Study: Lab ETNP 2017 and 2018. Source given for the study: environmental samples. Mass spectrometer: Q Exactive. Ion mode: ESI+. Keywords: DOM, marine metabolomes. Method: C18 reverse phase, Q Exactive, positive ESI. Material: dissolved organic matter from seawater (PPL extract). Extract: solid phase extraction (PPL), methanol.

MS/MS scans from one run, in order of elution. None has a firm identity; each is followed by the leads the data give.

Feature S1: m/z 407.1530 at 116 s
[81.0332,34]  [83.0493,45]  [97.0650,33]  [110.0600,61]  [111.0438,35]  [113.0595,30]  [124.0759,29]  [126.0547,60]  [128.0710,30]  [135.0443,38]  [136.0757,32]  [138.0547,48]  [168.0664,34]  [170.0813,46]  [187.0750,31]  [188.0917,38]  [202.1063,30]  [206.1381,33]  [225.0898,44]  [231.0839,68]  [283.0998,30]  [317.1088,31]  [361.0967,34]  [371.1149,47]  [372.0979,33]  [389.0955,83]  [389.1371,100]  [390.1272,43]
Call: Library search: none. No confident formula. Precursor loses NH3 to 390.1272. Low-mass fragments fit 170.0813 C8H12NO3+, 168.0664 C8H10NO3+, 136.0757 C8H10NO+, 128.0710 C6H10NO2+, 124.0759 C7H10NO+, 110.0600 C6H8NO+, 97.0650 C6H9O+, 83.0493 C5H7O+.

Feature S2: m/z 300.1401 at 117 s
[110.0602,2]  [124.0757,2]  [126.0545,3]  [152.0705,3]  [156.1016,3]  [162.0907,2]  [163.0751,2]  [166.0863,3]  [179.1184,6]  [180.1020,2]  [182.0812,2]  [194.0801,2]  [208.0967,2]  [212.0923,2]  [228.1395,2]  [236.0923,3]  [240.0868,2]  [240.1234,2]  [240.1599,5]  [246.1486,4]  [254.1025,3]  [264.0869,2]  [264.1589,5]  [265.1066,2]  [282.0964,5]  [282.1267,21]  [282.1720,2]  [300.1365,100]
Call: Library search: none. No confident formula. Low-mass fragments fit 124.0757 C7H10NO+, 110.0602 C6H8NO+.

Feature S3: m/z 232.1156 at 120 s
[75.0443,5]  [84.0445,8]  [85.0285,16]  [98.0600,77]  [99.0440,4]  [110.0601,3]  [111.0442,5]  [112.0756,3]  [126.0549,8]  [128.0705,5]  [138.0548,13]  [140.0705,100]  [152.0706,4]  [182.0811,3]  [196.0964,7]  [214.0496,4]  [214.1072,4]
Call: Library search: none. Candidate ion formulas, none certain: C8H19NNaO5+ (score 0.21, explains 86%).

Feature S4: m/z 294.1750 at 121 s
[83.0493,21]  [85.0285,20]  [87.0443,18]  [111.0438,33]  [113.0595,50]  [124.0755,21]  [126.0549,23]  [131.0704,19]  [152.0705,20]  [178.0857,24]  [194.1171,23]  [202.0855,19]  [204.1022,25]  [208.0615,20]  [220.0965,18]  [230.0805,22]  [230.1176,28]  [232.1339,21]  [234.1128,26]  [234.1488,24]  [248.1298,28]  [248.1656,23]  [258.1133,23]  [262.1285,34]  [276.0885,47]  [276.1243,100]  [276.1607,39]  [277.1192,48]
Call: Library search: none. No confident formula. Low-mass fragments fit 131.0704 C6H11O3+, 87.0443 C4H7O2+, 85.0285 C4H5O2+, 83.0493 C5H7O+.

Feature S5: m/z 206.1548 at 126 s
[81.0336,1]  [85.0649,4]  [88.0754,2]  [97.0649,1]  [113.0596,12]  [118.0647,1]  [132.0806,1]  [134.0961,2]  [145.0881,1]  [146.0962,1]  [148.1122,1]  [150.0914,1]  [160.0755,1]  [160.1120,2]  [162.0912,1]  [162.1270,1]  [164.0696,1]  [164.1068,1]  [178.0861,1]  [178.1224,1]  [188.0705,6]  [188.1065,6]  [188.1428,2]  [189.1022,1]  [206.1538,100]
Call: Best ion formula, uncertain: C13H20NO+.

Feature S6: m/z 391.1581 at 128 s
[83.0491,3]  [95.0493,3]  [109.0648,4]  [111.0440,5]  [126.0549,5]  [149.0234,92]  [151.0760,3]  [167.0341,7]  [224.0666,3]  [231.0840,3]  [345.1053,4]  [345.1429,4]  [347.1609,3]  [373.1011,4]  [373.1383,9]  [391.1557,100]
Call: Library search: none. No confident formula. Low-mass fragments fit 126.0549 C6H8NO2+, 111.0440 C6H7O2+.

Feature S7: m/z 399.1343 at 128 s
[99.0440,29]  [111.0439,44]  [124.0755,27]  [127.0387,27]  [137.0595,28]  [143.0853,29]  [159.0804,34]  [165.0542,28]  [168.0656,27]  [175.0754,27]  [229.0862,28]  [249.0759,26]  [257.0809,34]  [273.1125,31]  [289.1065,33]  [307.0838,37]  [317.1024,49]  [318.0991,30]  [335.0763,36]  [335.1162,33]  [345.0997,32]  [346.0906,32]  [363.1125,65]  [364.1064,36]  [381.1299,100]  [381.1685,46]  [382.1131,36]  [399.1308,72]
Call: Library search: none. No confident formula. Precursor loses 2 H2O to 363.1125. Low-mass fragments fit 168.0656 C8H10NO3+, 143.0853 C11H11+, 99.0440 C5H7O2+.

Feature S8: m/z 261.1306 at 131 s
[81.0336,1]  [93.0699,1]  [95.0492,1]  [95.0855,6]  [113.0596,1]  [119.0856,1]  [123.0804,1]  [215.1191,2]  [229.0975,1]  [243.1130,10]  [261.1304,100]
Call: The ion is C10H22NaO6+. Another ion of the same compound would help confirm this.

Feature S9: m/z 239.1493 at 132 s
[89.0597,100][C4H9O2+ from *CCOCCO]  [126.0913,4]  [133.0859,40][C6H13O3+ from *CCOCCOCCO]  [151.0966,3]  [177.1125,4][C8H17O4+ from *CCOCCOCCOCCO]  [221.1286,4]
Call: Likely pentaethylene glycol, OCCOCCOCCOCCOCCO (C10H22O6, [M+H]+). Class: Organooxygen compounds. Estimated probability 0.84.
Candidates for C10H22O6 [M+H]+, with the chance of each: 84% pentaethylene glycol, OCCOCCOCCOCCOCCO; 16% other

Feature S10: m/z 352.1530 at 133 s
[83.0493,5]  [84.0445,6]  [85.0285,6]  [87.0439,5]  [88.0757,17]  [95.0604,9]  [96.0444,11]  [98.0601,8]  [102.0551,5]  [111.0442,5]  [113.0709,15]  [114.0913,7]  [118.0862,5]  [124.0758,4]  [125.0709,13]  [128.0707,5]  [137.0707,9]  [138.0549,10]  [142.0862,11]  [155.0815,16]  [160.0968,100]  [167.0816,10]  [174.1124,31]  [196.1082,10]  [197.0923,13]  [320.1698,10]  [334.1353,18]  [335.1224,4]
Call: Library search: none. Candidate ion formulas, none certain: C13H26N3O6S+ (score 0.24, explains 90%). Low-mass fragments fit 167.0816 C8H11N2O2+, 160.0968 C7H14NO3+, 155.0815 C7H11N2O2+, 142.0862 C7H12NO2+, 138.0549 C7H8NO2+, 125.0709 C6H9N2O+, 114.0913 C6H12NO+, 113.0709 C5H9N2O+, 111.0442 C6H7O2+, 98.0601 C5H8NO+, 96.0444 C5H6NO+, 95.0604 C5H7N2+, 88.0757 C4H10NO+, 85.0285 C4H5O2+, 84.0445 C4H6NO+, 83.0493 C5H7O+.

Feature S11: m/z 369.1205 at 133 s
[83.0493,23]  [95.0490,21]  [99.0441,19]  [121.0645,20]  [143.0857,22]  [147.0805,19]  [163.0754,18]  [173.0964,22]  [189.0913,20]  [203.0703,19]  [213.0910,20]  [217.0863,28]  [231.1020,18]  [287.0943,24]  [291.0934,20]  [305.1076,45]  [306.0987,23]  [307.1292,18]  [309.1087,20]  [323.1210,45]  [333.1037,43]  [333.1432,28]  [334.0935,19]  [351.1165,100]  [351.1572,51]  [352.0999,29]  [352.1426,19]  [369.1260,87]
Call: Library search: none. No confident formula. Precursor loses HCl to 333.1432. Low-mass fragments fit 143.0857 C11H11+, 99.0441 C5H7O2+, 83.0493 C5H7O+.

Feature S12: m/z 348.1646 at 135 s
[84.0445,5][C4H6NO+]  [85.0285,13][C4H5O2+]  [86.0601,11][C4H8NO+]  [87.0442,5][C4H7O2+]  [88.0758,12][C4H10NO+]  [95.0491,5][C6H7O+]  [98.0600,13][C5H8NO+]  [99.0441,7][C5H7O2+]  [99.0802,6][C6H11O+]  [111.0442,6][C6H7O2+]  [127.0391,5][C6H7O3+]  [130.0863,16][C6H12NO2+]  [139.0386,7][C7H7O3+]  [147.0440,5][C9H7O2+]  [155.0338,8][C7H7O4+]  [157.0496,5][C7H9O4+]  [158.0815,6][C7H12NO3+]  [179.0700,9][C10H11O3+]  [206.0815,7]  [207.0651,29]  [224.0915,16]  [225.0753,8]  [239.0905,5][C12H15O5+]  [267.0864,5][C13H15O6+]  [284.1126,18][C13H18NO6+]  [313.0917,6]  [316.1390,100][C14H22NO7+]  [330.1409,8]
Call: Likely formula C15H25NO8 ([M+H]+, ion C15H26NO8+). Estimated probability 0.71.

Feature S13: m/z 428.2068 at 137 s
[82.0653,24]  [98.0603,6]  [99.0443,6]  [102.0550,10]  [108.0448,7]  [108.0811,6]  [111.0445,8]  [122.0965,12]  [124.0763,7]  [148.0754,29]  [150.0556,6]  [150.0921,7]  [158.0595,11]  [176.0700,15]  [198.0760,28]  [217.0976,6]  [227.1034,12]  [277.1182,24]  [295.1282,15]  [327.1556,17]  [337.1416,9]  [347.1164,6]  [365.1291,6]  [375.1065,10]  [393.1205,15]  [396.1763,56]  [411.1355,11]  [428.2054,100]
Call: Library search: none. No confident formula. Low-mass fragments fit 150.0921 C9H12NO+, 124.0763 C7H10NO+, 122.0965 C8H12N+, 111.0445 C6H7O2+, 108.0811 C7H10N+, 108.0448 C6H6NO+, 102.0550 C4H8NO2+, 99.0443 C5H7O2+, 98.0603 C5H8NO+, 82.0653 C5H8N+.

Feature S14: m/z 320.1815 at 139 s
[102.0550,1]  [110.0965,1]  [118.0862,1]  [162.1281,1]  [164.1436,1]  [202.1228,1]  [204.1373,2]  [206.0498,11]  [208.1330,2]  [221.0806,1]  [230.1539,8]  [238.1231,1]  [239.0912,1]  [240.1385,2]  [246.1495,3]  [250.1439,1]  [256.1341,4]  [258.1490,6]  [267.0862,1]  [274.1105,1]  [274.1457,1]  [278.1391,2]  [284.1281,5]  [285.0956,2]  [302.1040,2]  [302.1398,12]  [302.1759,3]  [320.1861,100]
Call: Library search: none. No confident formula. Low-mass fragments fit 164.1436 C11H18N+, 118.0862 C5H12NO2+, 110.0965 C7H12N+, 102.0550 C4H8NO2+.

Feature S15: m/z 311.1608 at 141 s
[98.0598,2][C5H8NO+]  [124.0757,5][C7H10NO+]  [131.0854,4][C10H11+]  [138.0550,5][C7H8NO2+]  [159.0804,2][C11H11O+]  [177.0906,2][C11H13O2+]  [179.1179,33][C10H15N2O+]  [180.1260,2]  [215.1195,3]  [232.0967,3][C13H14NO3+]  [247.1086,2][C13H15N2O3+]  [247.1444,3][C14H19N2O2+]  [248.0920,3][C13H14NO4+]  [249.1242,2][C13H17N2O3+]  [249.1599,24][C14H21N2O2+]  [250.1067,3][C13H16NO4+]  [265.1215,4]  [265.1544,4][C14H21N2O3+]  [266.1019,2][C13H16NO5+]  [267.1339,2][C13H19N2O4+]  [275.1024,3]  [275.1386,15][C15H19N2O3+]  [276.0872,3]  [293.1135,13]  [293.1498,22][C15H21N2O4+]  [294.0973,5]  [294.1344,3][C15H20NO5+]  [311.1615,100][C15H23N2O5+ (precursor)]
Call: Best ion formula, uncertain: C15H23N2O5+. Estimated probability 0.65.

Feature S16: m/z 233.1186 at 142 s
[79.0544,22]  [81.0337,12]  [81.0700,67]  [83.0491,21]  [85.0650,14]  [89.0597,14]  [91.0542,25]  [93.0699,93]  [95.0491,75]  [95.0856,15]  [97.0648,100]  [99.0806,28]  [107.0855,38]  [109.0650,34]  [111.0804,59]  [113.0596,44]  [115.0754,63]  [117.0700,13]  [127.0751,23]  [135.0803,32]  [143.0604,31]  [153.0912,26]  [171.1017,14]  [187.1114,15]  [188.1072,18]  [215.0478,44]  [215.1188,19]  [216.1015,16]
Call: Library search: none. No confident formula. Low-mass fragments fit 117.0700 C9H9+, 115.0754 C6H11O2+, 113.0596 C6H9O2+, 111.0804 C7H11O+, 109.0650 C7H9O+, 107.0855 C8H11+, 99.0806 C6H11O+, 97.0648 C6H9O+, 95.0856 C7H11+, 95.0491 C6H7O+, 93.0699 C7H9+, 91.0542 C7H7+, 89.0597 C4H9O2+, 85.0650 C5H9O+, 83.0491 C5H7O+, 81.0700 C6H9+, 81.0337 C5H5O+, 79.0544 C6H7+.

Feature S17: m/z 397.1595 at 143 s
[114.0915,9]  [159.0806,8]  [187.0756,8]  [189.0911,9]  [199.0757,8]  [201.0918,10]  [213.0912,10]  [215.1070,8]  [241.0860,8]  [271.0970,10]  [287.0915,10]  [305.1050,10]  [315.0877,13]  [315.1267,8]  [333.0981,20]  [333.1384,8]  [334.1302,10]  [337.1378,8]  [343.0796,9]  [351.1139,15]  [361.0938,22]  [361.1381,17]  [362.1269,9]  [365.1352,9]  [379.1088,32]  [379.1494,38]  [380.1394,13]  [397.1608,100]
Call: Reads as calcium adduct ion (CaC18H31NO4S+). Estimated probability 0.64.

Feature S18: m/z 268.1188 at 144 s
[107.0856,6][C8H11+]  [136.1122,12][C9H14N+]  [138.1277,6][C9H16N+]  [162.0914,15][C10H12NO+]  [176.0698,7][C10H10NO2+]  [176.1061,7][C11H14NO+]  [178.0863,6][C10H12NO2+]  [190.0853,16][C11H12NO2+]  [190.1590,6]  [204.0659,10][C11H10NO3+]  [204.1011,26][C12H14NO2+]  [206.1533,14]  [208.0959,7][C11H14NO3+]  [208.1319,17]  [218.0808,10][C12H12NO3+]  [222.0773,6]  [222.1122,16][C12H16NO3+]  [222.1485,33]  [232.0611,9]  [232.0961,20][C13H14NO3+]  [232.1345,6]  [236.0915,17][C12H14NO4+]  [250.0711,30]  [250.1076,100][C13H16NO4+]  [250.1447,15]  [250.1803,29]  [251.1383,6]  [268.1183,84][C13H18NO5+ (precursor)]
Call: Likely formula C13H17NO5 ([M+H]+, ion C13H18NO5+). Estimated probability 0.87.

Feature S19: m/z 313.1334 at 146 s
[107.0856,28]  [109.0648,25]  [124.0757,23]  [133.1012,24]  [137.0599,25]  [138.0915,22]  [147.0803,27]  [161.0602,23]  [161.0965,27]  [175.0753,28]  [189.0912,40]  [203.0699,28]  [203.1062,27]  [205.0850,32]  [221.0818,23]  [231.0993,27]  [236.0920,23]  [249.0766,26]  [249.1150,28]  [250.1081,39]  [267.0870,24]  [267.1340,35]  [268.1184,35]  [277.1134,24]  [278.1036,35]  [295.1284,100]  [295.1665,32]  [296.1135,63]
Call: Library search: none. No confident formula. Precursor loses 2 H2O to 277.1134. Low-mass fragments fit 138.0915 C8H12NO+, 133.1012 C10H13+, 124.0757 C7H10NO+, 109.0648 C7H9O+, 107.0856 C8H11+.
